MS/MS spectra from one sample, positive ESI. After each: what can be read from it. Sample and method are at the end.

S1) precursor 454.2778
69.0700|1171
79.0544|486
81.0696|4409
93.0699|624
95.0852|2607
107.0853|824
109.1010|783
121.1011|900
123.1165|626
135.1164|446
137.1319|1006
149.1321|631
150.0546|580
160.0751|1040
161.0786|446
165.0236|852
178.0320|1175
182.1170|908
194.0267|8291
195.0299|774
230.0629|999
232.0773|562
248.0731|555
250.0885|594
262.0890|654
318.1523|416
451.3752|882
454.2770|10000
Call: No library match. Formula candidates: C28H40NO2S+ 0.30. By mass alone: 149.1321 C11H17+, 137.1319 C10H17+, 135.1164 C10H15+, 123.1165 C9H15+, 121.1011 C9H13+, 109.1010 C8H13+, 107.0853 C8H11+, 95.0852 C7H11+, 93.0699 C7H9+, 81.0696 C6H9+, 79.0544 C6H7+, 69.0700 C5H9+. Elutes at 15.0 min.

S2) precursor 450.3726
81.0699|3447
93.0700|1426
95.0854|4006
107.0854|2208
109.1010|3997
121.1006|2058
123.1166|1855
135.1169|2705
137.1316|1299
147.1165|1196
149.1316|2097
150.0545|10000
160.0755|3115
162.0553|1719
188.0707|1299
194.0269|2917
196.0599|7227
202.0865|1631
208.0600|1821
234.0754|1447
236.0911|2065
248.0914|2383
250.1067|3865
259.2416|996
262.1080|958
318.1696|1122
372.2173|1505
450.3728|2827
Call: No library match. Formula: undetermined. By mass alone: 147.1165 C11H15+, 135.1169 C10H15+, 123.1166 C9H15+, 121.1006 C9H13+, 109.1010 C8H13+, 107.0854 C8H11+, 95.0854 C7H11+, 93.0700 C7H9+, 81.0699 C6H9+. Elutes at 15.1 min.

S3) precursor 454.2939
69.0702|721 (C5H9+)
81.0700|3699 (C6H9+)
93.0699|2004 (C7H9+)
95.0856|3596 (C7H11+)
105.0700|733 (C8H9+)
107.0855|2330 (C8H11+)
109.1011|3262 (C8H13+)
119.0856|740 (C9H11+)
121.1011|1655 (C9H13+)
123.1167|1389 (C9H15+)
135.1168|2366 (C10H15+)
137.1324|1067 (C10H17+)
149.1322|1616 (C11H17+)
150.0549|10000 (C8H8NO2+)
151.0583|984
162.0550|1873 (C9H8NO2+)
188.0708|1104 (C11H10NO2+)
194.0269|1866
196.0602|5464 (C9H10NO4+)
204.1018|731 (C12H14NO2+)
208.0603|1605
234.0758|1583
236.0915|1334
248.0920|872
250.1073|2605
262.1069|756
372.2165|1168 (C15H35NO7P+ (C6H10 lost))
454.2928|8633 (precursor)
Call: Tentative composition C21H45NO7P+. This spectrum alone may not be enough to confirm it. Elutes at 15.1 min.

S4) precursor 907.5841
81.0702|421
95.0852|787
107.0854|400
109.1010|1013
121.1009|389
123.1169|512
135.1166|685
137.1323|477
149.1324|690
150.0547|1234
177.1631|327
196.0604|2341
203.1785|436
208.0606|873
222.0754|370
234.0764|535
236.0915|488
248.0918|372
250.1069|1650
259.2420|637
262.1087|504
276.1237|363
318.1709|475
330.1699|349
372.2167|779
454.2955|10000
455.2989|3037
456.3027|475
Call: The ion at 454.2955 would be the monomer if this is a proton-bound dimer. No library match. Formula: undetermined. By mass alone: 149.1324 C11H17+, 135.1166 C10H15+, 123.1169 C9H15+, 109.1010 C8H13+, 95.0852 C7H11+. Elutes at 15.1 min.

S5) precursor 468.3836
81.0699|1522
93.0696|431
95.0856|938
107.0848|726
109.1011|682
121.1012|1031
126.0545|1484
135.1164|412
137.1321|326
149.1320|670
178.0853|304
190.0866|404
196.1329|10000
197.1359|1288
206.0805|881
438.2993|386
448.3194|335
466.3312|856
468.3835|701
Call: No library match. Formula candidates: C31H50NO2+ 0.60. The first would be C31H49NO2 as [M+H]+. Assuming C31H50NO2+: fragments: 196.1329 C11H18NO2+, 190.0866 C11H12NO2+, 149.1320 C11H17+, 135.1164 C10H15+, 126.0545 C6H8NO2+, 121.1012 C9H13+, 109.1011 C8H13+, 107.0848 C8H11+, 95.0856 C7H11+, 93.0696 C7H9+, 81.0699 C6H9+. Elutes at 15.4 min.

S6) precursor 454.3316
69.0696|341 (C5H9+)
81.0699|1160 (C6H9+)
93.0696|340 (C7H9+)
95.0854|891 (C7H11+)
107.0852|503 (C8H11+)
109.1011|507 (C8H13+)
121.1005|329 (C9H13+)
123.1163|377 (C9H15+)
135.1165|511 (C10H15+)
137.1315|476 (C10H17+)
149.1327|427 (C11H17+)
150.0545|827 (C8H8NO2+)
151.0614|322
152.0700|3186 (C8H10NO2+)
153.0741|328
161.0586|341 (C10H9O2+)
176.0702|364 (C10H10NO2+)
178.0867|396 (C10H12NO2+)
190.0863|652 (C11H12NO2+)
194.0806|2367 (C10H12NO3+)
195.0863|429
196.0600|2227
196.0970|1521 (C10H14NO3+)
197.0631|316
218.1173|408 (C13H16NO2+)
250.1427|316 (C14H20NO3+)
262.1440|302 (C15H20NO3+)
454.3308|10000 (precursor)
Call: Likely formula C29H43NO3 ([M+H]+, ion C29H44NO3+). A better scan would help confirm this. Elutes at 15.6 min.

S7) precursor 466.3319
81.0695|3398 (C6H9+)
93.0698|1559 (C7H9+)
95.0855|2571 (C7H11+)
105.0698|771 (C8H9+)
107.0853|2218 (C8H11+)
109.1013|2410 (C8H13+)
121.1010|1737 (C9H13+)
123.1159|1577 (C9H15+)
126.0547|1769 (C6H8NO2+)
135.1167|2155 (C10H15+)
137.1322|922 (C10H17+)
147.1168|875 (C11H15+)
149.1320|1791 (C11H17+)
164.0699|4597 (C9H10NO2+)
176.0709|1637 (C10H10NO2+)
190.0859|2671 (C11H12NO2+)
191.0921|906
196.1329|10000 (C11H18NO2+)
202.0865|952 (C12H12NO2+)
203.1792|1094 (C15H23+)
204.1017|861 (C12H14NO2+)
208.0968|1487 (C11H14NO3+)
210.0757|3596
222.0749|1086
264.1235|2006
386.2319|892
448.3212|1616 (C28H43NNaO2+ (H2O lost))
466.3323|3816 (precursor)
Call: Tentative composition C28H45NNaO3+. This ion alone may not settle the call. Elutes at 15.6 min.

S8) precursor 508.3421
69.0698|334 (C5H9+)
81.0696|831 (C6H9+)
93.0701|247 (C7H9+)
95.0858|709 (C7H11+)
109.1016|246 (C8H13+)
137.1313|236 (C10H17+)
176.0703|469 (C10H10NO2+)
188.0703|2090 (C11H10NO2+)
189.0753|248
190.0859|850 (C11H12NO2+)
202.0864|376 (C12H12NO2+)
204.1016|3364 (C12H14NO2+)
205.1065|540
216.1017|543 (C13H14NO2+)
230.0812|469 (C13H12NO3+)
230.1163|325 (C14H16NO2+)
244.1334|1335 (C15H18NO2+)
245.1358|227
248.0915|2490 (C13H14NO4+)
249.0958|467
258.1491|240 (C16H20NO2+)
260.0909|436 (C14H14NO4+)
303.1457|304
304.1541|261 (C17H22NO4+)
312.1957|235 (C20H26NO2+)
448.3223|459 (C30H42NO2+ (C2H4O2 lost))
464.3513|296 (C31H46NO2+ (CO2 lost))
508.3421|10000 (precursor)
Call: Likely formula C32H45NO4 ([M+H]+, ion C32H46NO4+). Elutes at 15.6 min.

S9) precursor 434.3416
81.0698|913 (C6H9+)
95.0853|439 (C7H11+)
121.1009|207
146.0961|911 (C10H12N+)
160.0754|1616 (C10H10NO+)
162.0908|476 (C10H12NO+)
174.0910|10000 (C11H12NO+)
175.0943|1083
216.1380|524 (C14H18NO+)
228.1385|293
434.3414|1287 (precursor)
Call: Tentative composition C30H44NO+. Elutes at 15.7 min.

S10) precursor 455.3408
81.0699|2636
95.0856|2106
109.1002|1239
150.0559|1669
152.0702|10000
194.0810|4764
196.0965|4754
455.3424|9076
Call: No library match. Formula: undetermined. By mass alone: 95.0856 C7H11+, 81.0699 C6H9+. Elutes at 15.8 min.

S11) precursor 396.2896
69.0700|1221 (C5H9+)
81.0701|2225 (C6H9+)
83.0854|826 (C6H11+)
93.0699|1575 (C7H9+)
95.0856|3186 (C7H11+)
105.0697|758 (C8H9+)
107.0854|2102 (C8H11+)
109.1013|3708 (C8H13+)
110.0598|1154 (C6H8NO+)
111.1168|900 (C8H15+)
119.0858|1081 (C9H11+)
121.1010|1464 (C9H13+)
123.1166|1322 (C9H15+)
125.1318|769 (C9H17+)
135.1168|1875 (C10H15+)
138.0547|10000 (C7H8NO2+)
139.0580|1004
149.1322|1737 (C11H17+)
150.0551|2258 (C8H8NO2+)
164.0706|758 (C9H10NO2+)
176.0705|2457 (C10H10NO2+)
178.0862|1395 (C10H12NO2+)
190.0858|1027 (C11H12NO2+)
192.1012|1615 (C11H14NO2+)
257.2262|901 (C19H29+)
259.2425|975 (C19H31+)
314.2121|859 (C20H28NO2+ (C6H10 lost))
396.2903|8354 (precursor)
Call: Likely formula C26H37NO2 ([M+H]+, ion C26H38NO2+). Elutes at 15.8 min.

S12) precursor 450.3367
69.0700|357 (C5H9+)
81.0697|1015 (C6H9+)
95.0854|572 (C7H11+)
109.1015|306
121.1009|279
123.1170|305
178.0854|506 (C10H12NO2+)
188.0710|408 (C11H10NO2+)
189.0894|528 (C12H13O2+)
190.0859|8882 (C11H12NO2+)
191.0910|1511
192.1002|504 (C11H14NO2+)
192.1377|455 (C12H18NO+)
202.0855|992 (C12H12NO2+)
216.1019|275
228.1015|1320 (C14H14NO2+)
228.1382|272
229.1062|220
230.1169|740 (C14H16NO2+)
242.1185|332
243.1248|289
244.1325|1593 (C15H18NO2+)
245.1393|612
246.1474|307
258.1494|234
312.1950|231
448.3199|1603
450.3361|10000 (precursor)
Call: Likely formula C30H43NO2 ([M+H]+, ion C30H44NO2+). Elutes at 15.8 min.

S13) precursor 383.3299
81.0701|2632 (C6H9+)
93.0699|1250 (C7H9+)
95.0856|3066 (C7H11+)
107.0856|2424 (C8H11+)
109.1013|2737 (C8H13+)
121.1013|2196 (C9H13+)
122.0599|2864
123.0441|10000
123.1169|1686 (C9H15+)
135.1167|1694 (C10H15+)
137.1322|1241 (C10H17+)
149.1320|1902 (C11H17+)
157.1010|2080 (C12H13+)
161.0602|3135
163.0753|3020
163.1482|1716 (C12H19+)
175.0754|1443
183.1169|1254 (C14H15+)
189.0912|1483
191.1797|1361 (C14H23+)
197.1327|1680 (C15H17+)
199.1484|1198 (C15H19+)
211.1479|2065 (C16H19+)
225.1644|1161 (C17H21+)
365.3206|4495 (C27H41+ (H2O lost))
366.3240|1361
381.2790|5835
383.3305|9702 (precursor)
Call: Tentative composition C27H43O+. Elutes at 15.9 min.

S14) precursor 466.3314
81.0700|1615 (C6H9+)
93.0699|537 (C7H9+)
95.0855|1140 (C7H11+)
107.0855|656 (C8H11+)
109.1012|926 (C8H13+)
121.1013|590 (C9H13+)
135.1167|471 (C10H15+)
138.0548|410 (C7H8NO2+)
165.0782|458
177.0781|547
178.0859|10000 (C10H12NO2+)
179.0899|697
188.0703|822 (C11H10NO2+)
190.0861|3108 (C11H12NO2+)
191.0908|579
195.0885|536
196.0965|493 (C10H14NO3+)
204.1017|626 (C12H14NO2+)
206.0809|450 (C11H12NO3+)
208.0967|4316 (C11H14NO3+)
216.1018|958 (C13H14NO2+)
218.1171|480 (C13H16NO2+)
244.1331|475 (C15H18NO2+)
262.1433|807 (C15H20NO3+)
437.3290|1417
448.3209|2510 (C30H42NO2+ (H2O lost))
449.3253|695
466.3310|4817 (precursor)
Call: Tentative composition C30H44NO3+. Elutes at 16.0 min.

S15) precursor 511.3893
69.0701|335
71.0491|333
81.0701|1230 (C6H9+)
93.0697|498 (C7H9+)
95.0852|1055 (C7H11+)
107.0852|679 (C8H11+)
109.1010|655 (C8H13+)
121.1011|498 (C9H13+)
123.1168|620 (C9H15+)
137.1325|385
175.0754|560 (C11H11O2+)
188.0705|712 (C11H10NO2+)
190.0861|2656 (C11H12NO2+)
191.0898|385
206.0808|416 (C11H12NO3+)
242.1181|358
262.1443|522 (C15H20NO3+)
330.2049|350
448.3211|1963 (C30H42NO2+ (C2H9NO lost))
449.3233|630
466.3309|10000 (C30H44NO3+ (C2H7N lost))
467.3342|2773
468.3387|428
508.3784|464
509.3823|354
Call: Tentative composition C32H51N2O3+. Elutes at 16.1 min.

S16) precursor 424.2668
69.0700|363
81.0698|875 (C6H9+)
93.0696|217
95.0854|850 (C7H11+)
107.0858|296
109.1009|679 (C8H13+)
121.1007|304
123.1170|479 (C9H15+)
135.1165|229
137.1328|331
149.1321|412 (C11H17+)
164.0161|10000 (C8H6NOS+)
165.0200|873
166.0124|389
176.0163|433 (C9H6NOS+)
178.0317|296
190.0320|514 (C10H8NOS+)
202.0687|226
203.0396|723
204.0471|365
218.0633|1158 (C12H12NOS+)
219.0675|269
220.0785|873 (C12H14NOS+)
232.0789|348
288.1423|230
342.1878|340
356.2036|257
424.2666|2754 (precursor)
Call: Likely formula C27H37NOS ([M+H]+, ion C27H38NOS+). Class: Prenol lipids. Elutes at 16.1 min.

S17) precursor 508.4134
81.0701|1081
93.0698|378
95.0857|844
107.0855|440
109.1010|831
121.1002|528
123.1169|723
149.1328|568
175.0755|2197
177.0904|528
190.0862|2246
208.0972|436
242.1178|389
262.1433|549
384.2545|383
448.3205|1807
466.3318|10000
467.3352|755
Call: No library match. Formula: undetermined. By mass alone: 149.1328 C11H17+, 123.1169 C9H15+, 109.1010 C8H13+, 95.0857 C7H11+, 81.0701 C6H9+. Elutes at 16.2 min.

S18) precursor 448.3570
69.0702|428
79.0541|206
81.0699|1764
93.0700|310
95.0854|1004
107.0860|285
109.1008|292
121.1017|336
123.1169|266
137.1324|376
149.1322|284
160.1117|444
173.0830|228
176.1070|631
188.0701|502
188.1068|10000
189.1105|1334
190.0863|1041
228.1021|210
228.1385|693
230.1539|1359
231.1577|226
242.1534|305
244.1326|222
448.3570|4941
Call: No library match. Formula: undetermined. By mass alone: 95.0854 C7H11+, 81.0699 C6H9+. Elutes at 16.2 min.

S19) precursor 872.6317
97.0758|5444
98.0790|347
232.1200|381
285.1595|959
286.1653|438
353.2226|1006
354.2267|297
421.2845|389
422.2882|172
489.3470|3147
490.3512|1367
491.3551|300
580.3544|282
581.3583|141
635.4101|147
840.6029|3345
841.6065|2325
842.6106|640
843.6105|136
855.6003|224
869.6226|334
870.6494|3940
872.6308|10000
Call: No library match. Formula: undetermined. Losses from the precursor: CH4O to 840.6029. By mass alone: 97.0758 C5H9N2+. Elutes at 16.4 min.

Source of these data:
Organism or sample type: Ircinia (sponge)
Preparation in this study: Freeze-dried sponge tissue extracted in dichloromethane-methanol 1:1, resuspended in methanol; C18 reversed-phase UPLC, Bruker ImpactII Qq-TOF, positive ESI, data-dependent MS/MS.
Sample: material: frozen sponge tissue; method: C18 reversed phase, positive ESI, Bruker ImpactII Qq-TOF; setting: Solomon Islands; extract: dichloromethane-methanol (1:1)
Study: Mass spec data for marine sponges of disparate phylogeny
